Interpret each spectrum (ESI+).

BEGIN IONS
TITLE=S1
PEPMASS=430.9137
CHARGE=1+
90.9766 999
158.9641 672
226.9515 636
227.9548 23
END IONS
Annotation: Likely salt cluster ion: C6H6O12Na7+. Retention time: 459 s.

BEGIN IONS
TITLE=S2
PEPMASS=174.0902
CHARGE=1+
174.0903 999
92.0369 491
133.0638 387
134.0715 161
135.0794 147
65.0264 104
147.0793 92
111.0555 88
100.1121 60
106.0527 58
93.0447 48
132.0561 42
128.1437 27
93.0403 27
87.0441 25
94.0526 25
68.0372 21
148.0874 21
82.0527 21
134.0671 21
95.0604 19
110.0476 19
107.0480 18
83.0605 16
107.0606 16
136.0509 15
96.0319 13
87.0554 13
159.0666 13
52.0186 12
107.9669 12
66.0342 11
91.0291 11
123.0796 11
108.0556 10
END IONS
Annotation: Losses from the precursor: HCN to 147.0793. Small ions: 134.0715 C7H8N3+, 132.0561 C7H6N3+, 100.1121 C6H14N+. No formula scored well. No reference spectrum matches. Retention time: 453 s.

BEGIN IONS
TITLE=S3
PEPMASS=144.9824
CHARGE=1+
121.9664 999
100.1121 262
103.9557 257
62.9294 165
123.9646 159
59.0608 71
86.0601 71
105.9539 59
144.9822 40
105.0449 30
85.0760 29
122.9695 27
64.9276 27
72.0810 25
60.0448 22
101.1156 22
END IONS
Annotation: Likely inorganic or metal-containing ion. Retention time: 458 s.

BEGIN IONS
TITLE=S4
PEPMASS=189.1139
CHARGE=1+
149.0824 999 C7H9N4+
148.0872 907 C8H10N3+
107.0605 711 C6H7N2+
67.0294 548 C3H3N2+
189.1140 425 C10H13N4+ (precursor)
80.0496 166 C5H6N+
66.0341 137 C4H4N+
106.0527 122 C6H6N2+•
173.0825 103 C9H9N4+
124.0872 101 C6H10N3+
108.0557 101 C5H6N3+
147.0670 86 C7H7N4+
147.0792 80
122.0715 75 C6H8N3+
106.9046 69
108.0638 55
149.9312 48
110.0715 48 C5H8N3+
81.0449 47 C4H5N2+
141.0536 46
95.0604 45 C5H7N2+
150.0904 45
85.0398 45
163.0979 44 C8H11N4+
108.9044 44
147.9314 43
108.0682 38
106.0401 38
161.0824 36
136.0874 36
65.0264 30
132.0559 28
91.8885 28
56.0500 28
150.0852 28
109.0637 26
END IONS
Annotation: Ion formula probably C10H13N4+. Retention time: 467 s.

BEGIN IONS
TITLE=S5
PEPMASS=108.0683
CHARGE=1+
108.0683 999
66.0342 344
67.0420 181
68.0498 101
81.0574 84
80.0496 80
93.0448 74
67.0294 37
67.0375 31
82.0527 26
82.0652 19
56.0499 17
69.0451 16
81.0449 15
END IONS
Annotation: Losses from the precursor: HCN to 81.0574. Small ions: 93.0448 C5H5N2+, 80.0496 C5H6N+, 68.0498 C4H6N+, 67.0294 C3H3N2+, 66.0342 C4H4N+. No formula scored well. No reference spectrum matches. Retention time: 460 s.

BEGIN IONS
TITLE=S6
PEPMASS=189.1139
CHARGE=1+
149.0824 999 C7H9N4+
148.0872 895 C8H10N3+
107.0605 658 C6H7N2+
189.1139 490 C10H13N4+ (precursor)
67.0294 343 C3H3N2+
106.9047 200
80.0497 159 C5H6N+
147.9312 159
108.9044 145
148.0750 143 C7H8N4+•
66.0342 139 C4H4N+
122.0714 126 C6H8N3+
173.0825 119 C9H9N4+
124.0874 115 C6H10N3+
108.0555 111 C5H6N3+
147.0667 107 C7H7N4+
150.0901 97
163.0978 96 C8H11N4+
106.0526 83
147.0795 81
149.9308 77
108.0637 71
109.0761 56 C6H9N2+
150.1029 49 C8H12N3+
136.0875 48 C7H10N3+
161.0821 45 C8H9N4+
81.0450 42 C4H5N2+
172.0872 41 C10H10N3+
132.0560 38
120.0562 37
108.0682 37
56.0500 36
65.0263 34
54.0344 31
149.0238 30
146.0715 29
END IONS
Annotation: Ion formula probably C10H13N4+. Retention time: 456 s.

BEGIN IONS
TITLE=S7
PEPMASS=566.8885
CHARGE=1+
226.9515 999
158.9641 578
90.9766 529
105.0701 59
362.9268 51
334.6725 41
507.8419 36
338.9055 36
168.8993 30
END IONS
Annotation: Likely inorganic or metal-containing ion. Retention time: 467 s.

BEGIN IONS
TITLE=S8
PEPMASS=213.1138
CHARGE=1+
213.1137 999 C12H13N4+ (precursor)
174.0903 245 C9H10N4+•
173.0826 224 C9H9N4+
132.0560 189 C7H6N3+
88.0759 126
100.1123 124
172.0748 98 C9H8N4+•
91.0293 89 C5H3N2+
133.0641 79 C7H7N3+•
70.0655 75 C4H8N+
91.8875 55
72.0811 55
169.1705 47
122.0716 46 C6H8N3+
97.0650 46
137.0968 43
187.0985 42 C10H11N4+
154.0978 41
200.0934 41
111.0920 41
95.0858 40
83.0857 39
188.1062 38 C10H12N4+•
148.0876 38 C8H10N3+
85.0761 35 C4H9N2+
89.0599 35
56.0501 34 C3H6N+
154.1347 32
121.1016 32
90.0213 31
END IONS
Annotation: C12H13N4+; most likely C12H12N4 as [M+H]+. No structure assigned. A better scan would help confirm this. Retention time: 459 s.

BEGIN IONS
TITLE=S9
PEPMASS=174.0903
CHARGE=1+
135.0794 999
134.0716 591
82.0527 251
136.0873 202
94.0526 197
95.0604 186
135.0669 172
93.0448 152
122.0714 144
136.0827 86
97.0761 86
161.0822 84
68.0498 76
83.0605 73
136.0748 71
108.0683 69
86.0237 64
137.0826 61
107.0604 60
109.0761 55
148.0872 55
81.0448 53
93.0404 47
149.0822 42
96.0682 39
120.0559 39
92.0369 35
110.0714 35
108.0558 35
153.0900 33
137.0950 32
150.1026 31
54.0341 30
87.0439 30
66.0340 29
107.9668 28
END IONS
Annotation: Small ions: 161.0822 C8H9N4+, 135.0669 C6H7N4+, 134.0716 C7H8N3+, 107.0604 C6H7N2+, 97.0761 C5H9N2+, 68.0498 C4H6N+. No formula scored well. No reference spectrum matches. Retention time: 464 s.

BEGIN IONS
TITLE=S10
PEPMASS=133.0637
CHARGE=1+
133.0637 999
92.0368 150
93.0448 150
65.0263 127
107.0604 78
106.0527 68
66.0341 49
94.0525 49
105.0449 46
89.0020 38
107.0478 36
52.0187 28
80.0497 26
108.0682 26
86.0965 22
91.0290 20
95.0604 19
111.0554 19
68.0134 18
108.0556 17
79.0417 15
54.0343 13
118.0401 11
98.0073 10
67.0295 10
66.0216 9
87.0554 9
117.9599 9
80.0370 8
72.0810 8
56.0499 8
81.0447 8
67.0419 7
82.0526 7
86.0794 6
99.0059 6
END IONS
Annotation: Losses from the precursor: HCN to 106.0527. Small ions: 118.0401 C6H4N3+, 105.0449 C6H5N2+, 93.0448 C5H5N2+, 91.0290 C5H3N2+, 86.0965 C5H12N+, 72.0810 C4H10N+, 67.0295 C3H3N2+, 66.0341 C4H4N+. No formula scored well. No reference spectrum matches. Retention time: 458 s.

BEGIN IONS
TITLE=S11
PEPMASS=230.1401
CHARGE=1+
230.1401 999 C12H16N5+ (precursor)
188.1066 136 C10H12N4+•
148.0871 110 C8H10N3+
189.1136 77 C10H13N4+
149.0824 75 C7H9N4+
172.0868 60 C10H10N3+
147.0667 55 C7H7N4+
187.0983 54 C10H11N4+
195.1383 45
188.0938 44 C9H10N5+
184.8893 43
59.0608 37 C2H7N2+
173.0825 34 C9H9N4+
110.0711 34 C5H8N3+
106.0401 30 C5H4N3+
122.0713 28 C6H8N3+
190.1088 27
95.0603 26 C5H7N2+
213.1124 26
190.0980 26
124.0870 24 C6H10N3+
144.8399 23
213.0687 23
109.1017 22 C8H13+
120.0555 21 C6H6N3+
58.0654 20 C3H8N+
END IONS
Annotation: Ion formula probably C12H16N5+. Retention time: 461 s.

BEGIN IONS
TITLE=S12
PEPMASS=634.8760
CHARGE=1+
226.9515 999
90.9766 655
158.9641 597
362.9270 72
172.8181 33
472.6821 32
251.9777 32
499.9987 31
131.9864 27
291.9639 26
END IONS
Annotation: Likely inorganic or metal-containing ion. Retention time: 453 s.

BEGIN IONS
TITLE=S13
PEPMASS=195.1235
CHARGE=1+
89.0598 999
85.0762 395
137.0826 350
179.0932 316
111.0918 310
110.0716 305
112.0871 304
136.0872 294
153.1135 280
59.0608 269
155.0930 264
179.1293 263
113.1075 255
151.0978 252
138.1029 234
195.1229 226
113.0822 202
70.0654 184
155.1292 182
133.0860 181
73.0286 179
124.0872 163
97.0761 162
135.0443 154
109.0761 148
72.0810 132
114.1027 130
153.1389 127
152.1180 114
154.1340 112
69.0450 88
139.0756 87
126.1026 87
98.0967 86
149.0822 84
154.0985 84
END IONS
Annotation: Losses from the precursor: C2H2O to 153.1135, HNCO to 152.1180. Small ions: 155.1292 C7H15N4+, 155.0930 C6H11N4O+, 153.1135 C7H13N4+, 152.1180 C8H14N3+, 151.0978 C7H11N4+, 149.0822 C7H9N4+, 138.1029 C7H12N3+, 137.0826 C6H9N4+, 136.0872 C7H10N3+, 133.0860 C6H13O3+, 126.1026 C6H12N3+, 124.0872 C6H10N3+, 114.1027 C5H12N3+, 113.1075 C6H13N2+, 113.0822 C4H9N4+, 112.0871 C5H10N3+, 111.0918 C6H11N2+, 110.0716 C5H8N3+, 109.0761 C6H9N2+, 98.0967 C6H12N+, 97.0761 C5H9N2+, 89.0598 C4H9O2+, 85.0762 C4H9N2+, 72.0810 C4H10N+, 70.0654 C4H8N+, 69.0450 C3H5N2+, 59.0608 C2H7N2+. No formula scored well. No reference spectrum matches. Retention time: 450 s.

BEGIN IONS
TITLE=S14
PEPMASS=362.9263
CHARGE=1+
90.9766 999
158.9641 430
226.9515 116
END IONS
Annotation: Likely salt cluster ion: C5H5O10Na6+. Retention time: 462 s.

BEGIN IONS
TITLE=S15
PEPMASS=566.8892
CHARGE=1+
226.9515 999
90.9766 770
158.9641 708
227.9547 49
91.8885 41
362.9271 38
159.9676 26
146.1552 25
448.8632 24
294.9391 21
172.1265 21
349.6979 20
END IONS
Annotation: Likely inorganic or metal-containing ion. Retention time: 453 s.

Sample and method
Acquired on: Q Exactive
Study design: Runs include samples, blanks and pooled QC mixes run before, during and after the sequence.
Run type: pooled QC
Method: middle of sequence
Study: Laboratory UC Berkeley Metabolomics
